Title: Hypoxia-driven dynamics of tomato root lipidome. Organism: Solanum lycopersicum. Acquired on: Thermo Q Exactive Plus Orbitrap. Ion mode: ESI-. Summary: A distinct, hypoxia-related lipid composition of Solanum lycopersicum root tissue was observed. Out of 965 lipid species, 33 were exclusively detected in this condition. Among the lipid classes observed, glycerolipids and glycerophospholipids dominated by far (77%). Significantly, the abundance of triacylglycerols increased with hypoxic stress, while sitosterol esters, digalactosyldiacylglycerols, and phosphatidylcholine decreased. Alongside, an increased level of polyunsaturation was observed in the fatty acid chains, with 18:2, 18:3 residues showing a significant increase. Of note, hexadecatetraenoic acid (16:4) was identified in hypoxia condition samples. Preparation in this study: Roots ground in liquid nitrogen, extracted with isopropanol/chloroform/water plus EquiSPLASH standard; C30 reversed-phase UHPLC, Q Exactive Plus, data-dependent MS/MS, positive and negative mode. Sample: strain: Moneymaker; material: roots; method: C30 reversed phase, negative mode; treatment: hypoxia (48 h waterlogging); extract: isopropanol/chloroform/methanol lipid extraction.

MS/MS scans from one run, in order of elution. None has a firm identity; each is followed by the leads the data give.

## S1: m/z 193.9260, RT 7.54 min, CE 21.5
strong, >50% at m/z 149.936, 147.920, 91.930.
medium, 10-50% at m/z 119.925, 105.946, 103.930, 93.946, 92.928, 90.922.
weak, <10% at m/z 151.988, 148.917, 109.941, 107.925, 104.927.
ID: Likely inorganic or metal-containing ion. Estimated probability 0.80.

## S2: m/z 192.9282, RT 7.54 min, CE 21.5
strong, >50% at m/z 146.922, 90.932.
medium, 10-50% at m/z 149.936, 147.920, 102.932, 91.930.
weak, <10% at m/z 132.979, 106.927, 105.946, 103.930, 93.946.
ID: Likely inorganic or metal-containing ion. Estimated probability 0.80.

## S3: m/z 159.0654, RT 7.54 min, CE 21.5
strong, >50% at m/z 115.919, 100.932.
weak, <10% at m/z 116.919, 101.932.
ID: Likely inorganic or metal-containing ion. Estimated probability 0.80. The spectrum may be mixed.

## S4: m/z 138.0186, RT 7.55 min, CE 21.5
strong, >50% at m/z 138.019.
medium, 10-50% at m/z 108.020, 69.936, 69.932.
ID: Likely inorganic or metal-containing ion. This scan alone may not settle the call. Estimated probability 0.78.

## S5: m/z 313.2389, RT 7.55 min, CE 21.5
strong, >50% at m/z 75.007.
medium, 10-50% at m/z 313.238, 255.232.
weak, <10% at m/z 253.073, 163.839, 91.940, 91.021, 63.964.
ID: Likely formula C18H34O4 ([M-H]-, ion C18H33O4-).

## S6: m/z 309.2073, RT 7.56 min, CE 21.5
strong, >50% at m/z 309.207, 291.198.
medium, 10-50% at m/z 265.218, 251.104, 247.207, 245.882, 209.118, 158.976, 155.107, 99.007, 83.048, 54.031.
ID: Likely formula C18H30O4 ([M-H]-, ion C18H29O4-).

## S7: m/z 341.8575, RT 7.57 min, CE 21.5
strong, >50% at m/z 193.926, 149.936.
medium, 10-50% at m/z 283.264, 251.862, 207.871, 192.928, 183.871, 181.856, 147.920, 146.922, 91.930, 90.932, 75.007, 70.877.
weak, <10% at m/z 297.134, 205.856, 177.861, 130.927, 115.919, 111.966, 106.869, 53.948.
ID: Likely inorganic or metal-containing ion. Estimated probability 0.80.

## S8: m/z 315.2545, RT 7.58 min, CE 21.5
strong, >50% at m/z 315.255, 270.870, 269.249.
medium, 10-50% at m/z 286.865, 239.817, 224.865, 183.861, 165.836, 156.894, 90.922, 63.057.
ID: Ion formula probably C18H35O4-. Much of the strong signal is not assigned to this ion.

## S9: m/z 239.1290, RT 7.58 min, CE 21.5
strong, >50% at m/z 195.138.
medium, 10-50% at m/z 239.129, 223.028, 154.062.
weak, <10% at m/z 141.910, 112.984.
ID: Likely formula C13H20O4 ([M-H]-, ion C13H19O4-). This scan alone may not settle the call. Estimated probability 0.84.
Peak assignments: m/z 239.129 C13H19O4- (precursor); m/z 195.138 C12H19O2-

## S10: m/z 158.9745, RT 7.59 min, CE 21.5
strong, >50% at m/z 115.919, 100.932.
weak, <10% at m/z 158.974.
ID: Likely inorganic or metal-containing ion. Estimated probability 0.80.

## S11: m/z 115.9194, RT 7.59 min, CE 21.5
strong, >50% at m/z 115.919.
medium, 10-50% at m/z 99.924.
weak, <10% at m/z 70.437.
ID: Likely inorganic or metal-containing ion. This scan alone may not settle the call. Estimated probability 0.78.

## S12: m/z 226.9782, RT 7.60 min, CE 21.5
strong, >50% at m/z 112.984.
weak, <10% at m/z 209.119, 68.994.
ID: Likely inorganic or metal-containing ion. This scan alone may not settle the call. Estimated probability 0.78.

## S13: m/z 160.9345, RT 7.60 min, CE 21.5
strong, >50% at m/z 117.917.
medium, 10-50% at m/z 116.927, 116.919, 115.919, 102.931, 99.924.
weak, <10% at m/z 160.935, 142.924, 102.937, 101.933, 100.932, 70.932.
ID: Likely inorganic or metal-containing ion. Estimated probability 0.80. The spectrum may be mixed.

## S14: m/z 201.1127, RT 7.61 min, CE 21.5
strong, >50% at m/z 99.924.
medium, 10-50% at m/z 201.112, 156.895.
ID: Likely inorganic or metal-containing ion. Estimated probability 0.80. The spectrum may be mixed.

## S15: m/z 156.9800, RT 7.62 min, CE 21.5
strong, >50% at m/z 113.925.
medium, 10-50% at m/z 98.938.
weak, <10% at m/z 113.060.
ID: Likely inorganic or metal-containing ion. Estimated probability 0.80.

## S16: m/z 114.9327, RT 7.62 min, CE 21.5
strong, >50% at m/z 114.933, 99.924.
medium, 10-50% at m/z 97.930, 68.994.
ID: Likely inorganic or metal-containing ion. This scan alone may not settle the call. Estimated probability 0.78.

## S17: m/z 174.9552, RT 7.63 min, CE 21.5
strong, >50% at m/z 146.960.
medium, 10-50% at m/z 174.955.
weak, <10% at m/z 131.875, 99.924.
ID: Likely inorganic or metal-containing ion. Estimated probability 0.80.

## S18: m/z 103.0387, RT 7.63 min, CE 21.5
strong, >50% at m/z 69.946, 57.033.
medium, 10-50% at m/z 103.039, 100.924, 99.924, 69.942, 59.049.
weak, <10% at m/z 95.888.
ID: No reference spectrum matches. No confident formula. Losses from the precursor: CH2O2 to 57.033. The spectrum may be mixed.

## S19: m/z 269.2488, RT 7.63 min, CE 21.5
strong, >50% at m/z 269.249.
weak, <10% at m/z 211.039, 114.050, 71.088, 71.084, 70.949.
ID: Ion formula probably C17H33O2-.

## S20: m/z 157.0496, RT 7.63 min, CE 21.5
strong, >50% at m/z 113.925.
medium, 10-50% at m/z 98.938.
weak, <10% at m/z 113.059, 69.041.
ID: Likely inorganic or metal-containing ion. Estimated probability 0.80. The spectrum may be mixed.

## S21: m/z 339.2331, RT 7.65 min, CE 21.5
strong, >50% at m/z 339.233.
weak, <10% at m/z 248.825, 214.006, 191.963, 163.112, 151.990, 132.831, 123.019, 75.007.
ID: Composition C23H31O2-; not identified further.

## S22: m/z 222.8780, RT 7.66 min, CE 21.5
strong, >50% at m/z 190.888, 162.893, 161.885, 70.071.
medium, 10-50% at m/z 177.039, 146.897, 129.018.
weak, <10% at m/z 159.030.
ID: Likely inorganic or metal-containing ion. Estimated probability 0.80.
